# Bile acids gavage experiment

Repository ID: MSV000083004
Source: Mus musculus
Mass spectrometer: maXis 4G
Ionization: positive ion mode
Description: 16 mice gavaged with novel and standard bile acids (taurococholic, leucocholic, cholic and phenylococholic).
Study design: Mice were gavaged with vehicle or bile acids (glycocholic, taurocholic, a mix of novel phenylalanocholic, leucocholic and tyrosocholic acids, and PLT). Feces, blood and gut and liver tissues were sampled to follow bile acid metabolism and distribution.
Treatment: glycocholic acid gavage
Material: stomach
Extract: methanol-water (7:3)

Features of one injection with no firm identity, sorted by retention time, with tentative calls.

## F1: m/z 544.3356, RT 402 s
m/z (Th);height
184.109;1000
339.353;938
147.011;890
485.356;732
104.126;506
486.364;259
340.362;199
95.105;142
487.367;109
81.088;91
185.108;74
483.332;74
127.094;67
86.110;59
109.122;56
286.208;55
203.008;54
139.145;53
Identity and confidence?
Composition C26H52NNaO7P+; not identified further. This scan alone may not settle the call. Some main peaks are unassigned, so the spectrum may be mixed.

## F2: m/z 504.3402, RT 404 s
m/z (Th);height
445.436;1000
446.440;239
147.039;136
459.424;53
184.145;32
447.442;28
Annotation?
Composition C24H52NNaO6P+; not identified further. This scan alone may not settle the call. Some main peaks are unassigned, so the spectrum may be mixed.

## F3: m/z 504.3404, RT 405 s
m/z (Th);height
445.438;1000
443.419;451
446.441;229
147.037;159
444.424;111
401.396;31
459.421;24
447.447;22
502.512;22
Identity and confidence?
Composition C24H52NNaO6P+; not identified further. This scan alone may not settle the call. Some main peaks are unassigned, so the spectrum may be mixed.

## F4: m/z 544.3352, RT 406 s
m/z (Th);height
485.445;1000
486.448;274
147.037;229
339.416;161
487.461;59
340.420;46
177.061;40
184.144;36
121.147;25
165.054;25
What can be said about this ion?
Composition C26H52NNaO7P+; not identified further. This scan alone may not settle the call. Some main peaks are unassigned, so the spectrum may be mixed.

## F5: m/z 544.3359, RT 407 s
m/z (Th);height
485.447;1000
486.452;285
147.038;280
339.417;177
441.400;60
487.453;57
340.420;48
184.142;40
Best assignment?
Best ion formula, uncertain: C26H52NNaO7P+. This scan alone may not settle the call. Some main peaks are unassigned, so the spectrum may be mixed.

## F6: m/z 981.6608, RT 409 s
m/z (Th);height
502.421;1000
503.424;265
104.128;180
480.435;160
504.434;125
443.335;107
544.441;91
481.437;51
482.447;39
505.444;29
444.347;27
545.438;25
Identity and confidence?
Best ion formula, uncertain: C48H100N2NaO12P2+. This ion alone may not settle the call. Confidence 0.62.

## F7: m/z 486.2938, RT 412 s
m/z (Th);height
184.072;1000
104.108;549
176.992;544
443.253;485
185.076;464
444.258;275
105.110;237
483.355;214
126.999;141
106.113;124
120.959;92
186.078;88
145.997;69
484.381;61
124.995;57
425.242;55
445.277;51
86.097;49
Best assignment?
Composition C23H46NNaO6P+; not identified further.

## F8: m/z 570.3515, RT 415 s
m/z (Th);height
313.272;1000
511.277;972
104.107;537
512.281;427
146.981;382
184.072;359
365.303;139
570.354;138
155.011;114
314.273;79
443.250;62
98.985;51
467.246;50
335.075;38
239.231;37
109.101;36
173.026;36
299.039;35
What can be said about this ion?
Tentatively the lipid LPC 20:2 (C28H54NO7P, [M+Na]+). Confidence 0.50.
Fragment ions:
- 104.107 C5H14NO+
- 146.981 C2H5NaO4P+
- 313.272 C19H37O3+
- 365.303 C21H42NaO3+
- 570.354 C28H54NNaO7P+ (precursor)

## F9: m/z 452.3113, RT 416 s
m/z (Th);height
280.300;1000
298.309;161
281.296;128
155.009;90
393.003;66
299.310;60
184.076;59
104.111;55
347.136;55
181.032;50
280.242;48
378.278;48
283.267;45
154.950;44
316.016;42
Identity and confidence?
Tentatively the lipid LPE O-17:1 (C22H46NO6P, [M+H]+). This scan alone may not settle the call. Confidence 0.55.
Fragment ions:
- 280.300 C19H38N+ loss of C3H9O6P
- 378.278 C19H41NO4P+ loss of C3H6O2

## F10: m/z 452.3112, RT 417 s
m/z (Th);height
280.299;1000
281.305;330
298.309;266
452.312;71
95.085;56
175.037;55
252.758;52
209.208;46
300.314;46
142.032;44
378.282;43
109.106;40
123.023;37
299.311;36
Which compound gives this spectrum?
Tentatively the lipid LPE O-17:1 (C22H46NO6P, [M+H]+). Confidence 0.61.
Fragment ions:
- 95.085 C7H11+
- 175.037 C3H12O6P+
- 280.299 C19H38N+ loss of C3H9O6P
- 298.309 C19H40NO+ loss of C3H7O5P
- 452.312 C22H47NO6P+ (precursor)

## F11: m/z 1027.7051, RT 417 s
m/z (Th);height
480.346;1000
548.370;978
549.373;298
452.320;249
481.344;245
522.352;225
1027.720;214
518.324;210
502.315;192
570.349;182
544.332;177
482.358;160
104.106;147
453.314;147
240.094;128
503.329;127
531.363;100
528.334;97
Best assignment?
By mass alone: 104.106 C5H14NO+.

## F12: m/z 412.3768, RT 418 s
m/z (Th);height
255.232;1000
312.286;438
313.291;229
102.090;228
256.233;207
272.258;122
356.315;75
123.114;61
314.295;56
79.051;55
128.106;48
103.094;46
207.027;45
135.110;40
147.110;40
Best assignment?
C25H50NO3+; most likely C25H49NO3 as [M+H]+. No structure assigned. Class: Fatty Acyls. This scan alone may not settle the call. Confidence 0.81.
Fragment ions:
- 255.232 C16H31O2+ loss of C9H19NO
- 272.258 C16H34NO2+ loss of C9H16O
- 313.291 C23H37+ loss of C2H13NO3
- 356.315 C21H42NO3+ loss of C4H8
Possible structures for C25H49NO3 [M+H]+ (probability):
- CCCCCCCCCCCCCC(=O)OCCN1C(C)(C)CC(O)CC1(C)C (in silico) 15%
- not listed 85%

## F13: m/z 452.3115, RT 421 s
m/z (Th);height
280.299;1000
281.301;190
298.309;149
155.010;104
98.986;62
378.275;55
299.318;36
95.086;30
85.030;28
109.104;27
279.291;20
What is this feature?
Tentatively the lipid LPE O-17:1 (C22H46NO6P, [M+H]+). Confidence 0.61.
Fragment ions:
- 155.010 C3H8O5P+
- 280.299 C19H38N+ loss of C3H9O6P

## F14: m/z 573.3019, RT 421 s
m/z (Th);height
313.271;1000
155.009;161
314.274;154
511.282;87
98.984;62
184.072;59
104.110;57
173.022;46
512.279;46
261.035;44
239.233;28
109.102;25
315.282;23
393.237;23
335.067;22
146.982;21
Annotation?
Best ion formula, uncertain: C25H50O12P+. This scan alone may not settle the call.

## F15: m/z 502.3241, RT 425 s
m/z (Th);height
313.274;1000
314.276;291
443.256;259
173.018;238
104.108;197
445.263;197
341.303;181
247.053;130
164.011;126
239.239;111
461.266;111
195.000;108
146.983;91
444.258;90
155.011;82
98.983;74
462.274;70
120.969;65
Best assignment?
Best ion formula, uncertain: C24H50NNaO6P+. Class: Glycerophospholipids. Confidence 0.52.
Fragment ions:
- 104.108 C5H14NO+
- 120.969 C2H2O4P+
- 239.239 C16H31O+
- 313.274 C19H37O3+ loss of C5H13NNaO3P
- 341.303 C21H41O3+ loss of C3H9NNaO3P
- 443.256 C21H41NaO6P+ loss of C3H9N

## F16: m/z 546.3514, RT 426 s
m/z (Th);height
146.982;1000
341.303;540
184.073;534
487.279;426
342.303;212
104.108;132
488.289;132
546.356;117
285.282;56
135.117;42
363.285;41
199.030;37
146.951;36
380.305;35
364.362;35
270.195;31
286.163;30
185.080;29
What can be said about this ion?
Likely the lipid LPC 18:0 (C26H54NO7P, [M+Na]+). Confidence 0.77.
Fragment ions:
- 104.108 C5H14NO+
- 135.117 C10H15+
- 146.982 C2H5NaO4P+
- 342.303 C20H40NO3+
- 363.285 C21H40NaO3+ loss of C5H14NO4P
- 487.279 C23H45NaO7P+ loss of C3H9N
- 546.356 C26H54NNaO7P+ (precursor)

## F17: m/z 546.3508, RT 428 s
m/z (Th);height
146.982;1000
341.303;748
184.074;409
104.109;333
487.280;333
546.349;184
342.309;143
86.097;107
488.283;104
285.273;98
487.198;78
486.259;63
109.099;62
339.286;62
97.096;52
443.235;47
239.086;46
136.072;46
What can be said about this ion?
Likely the lipid LPC 18:0 (C26H54NO7P, [M+Na]+). Confidence 0.76.
Fragment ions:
- 86.097 C5H12N+
- 146.982 C2H5NaO4P+
- 339.286 C19H40NaO3+
- 341.303 C21H41O3+
- 487.280 C23H45NaO7P+ loss of C3H9N
- 546.349 C26H54NNaO7P+ (precursor)

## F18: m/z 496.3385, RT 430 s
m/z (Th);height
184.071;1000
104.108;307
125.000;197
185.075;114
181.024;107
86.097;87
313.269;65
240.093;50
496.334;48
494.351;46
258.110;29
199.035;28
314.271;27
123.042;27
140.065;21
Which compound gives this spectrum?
Composition C24H51NO7P+; not identified further. This scan alone may not settle the call.

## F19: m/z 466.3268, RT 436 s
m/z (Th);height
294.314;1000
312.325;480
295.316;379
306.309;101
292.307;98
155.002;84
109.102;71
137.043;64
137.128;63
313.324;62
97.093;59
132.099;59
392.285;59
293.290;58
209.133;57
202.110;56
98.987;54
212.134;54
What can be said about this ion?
Composition C23H49NO6P+; not identified further. This scan alone may not settle the call.

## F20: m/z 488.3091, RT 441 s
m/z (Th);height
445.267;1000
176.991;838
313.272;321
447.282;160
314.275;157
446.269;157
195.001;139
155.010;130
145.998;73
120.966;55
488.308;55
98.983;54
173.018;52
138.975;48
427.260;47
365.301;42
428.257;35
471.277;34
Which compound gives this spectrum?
Composition C23H48NNaO6P+; not identified further. This scan alone may not settle the call.

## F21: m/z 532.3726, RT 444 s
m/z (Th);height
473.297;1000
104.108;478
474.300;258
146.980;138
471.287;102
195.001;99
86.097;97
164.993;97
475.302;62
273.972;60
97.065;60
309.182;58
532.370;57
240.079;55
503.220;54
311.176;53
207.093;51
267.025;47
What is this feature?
Composition C26H56NNaO6P+; not identified further. This scan alone may not settle the call.

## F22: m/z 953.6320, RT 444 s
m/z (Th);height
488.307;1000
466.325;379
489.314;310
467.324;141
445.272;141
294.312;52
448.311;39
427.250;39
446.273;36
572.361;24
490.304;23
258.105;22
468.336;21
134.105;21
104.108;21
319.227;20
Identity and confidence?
Best ion formula, uncertain: C46H96N2NaO12P2+. This ion alone may not settle the call.

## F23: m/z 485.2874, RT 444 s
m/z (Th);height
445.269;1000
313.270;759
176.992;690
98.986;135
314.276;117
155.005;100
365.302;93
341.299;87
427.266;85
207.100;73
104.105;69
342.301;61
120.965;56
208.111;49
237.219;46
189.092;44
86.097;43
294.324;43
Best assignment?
Composition C22H46O9P+; not identified further. This scan alone may not settle the call. Some main peaks are unassigned, so the spectrum may be mixed.

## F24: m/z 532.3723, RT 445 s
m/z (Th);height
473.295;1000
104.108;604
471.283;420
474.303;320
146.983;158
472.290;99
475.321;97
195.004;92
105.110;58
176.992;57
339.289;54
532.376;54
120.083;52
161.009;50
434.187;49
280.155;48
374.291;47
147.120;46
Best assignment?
C26H56NNaO6P+; most likely C26H56NO6P as [M+Na]+. No structure assigned. Some main peaks are unassigned, so the spectrum may be mixed.

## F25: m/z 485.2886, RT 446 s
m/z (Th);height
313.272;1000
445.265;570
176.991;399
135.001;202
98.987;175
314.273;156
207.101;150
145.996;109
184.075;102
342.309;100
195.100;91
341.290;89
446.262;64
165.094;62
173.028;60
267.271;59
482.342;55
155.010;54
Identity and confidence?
Composition C22H46O9P+; not identified further. This scan alone may not settle the call. Some main peaks are unassigned, so the spectrum may be mixed.
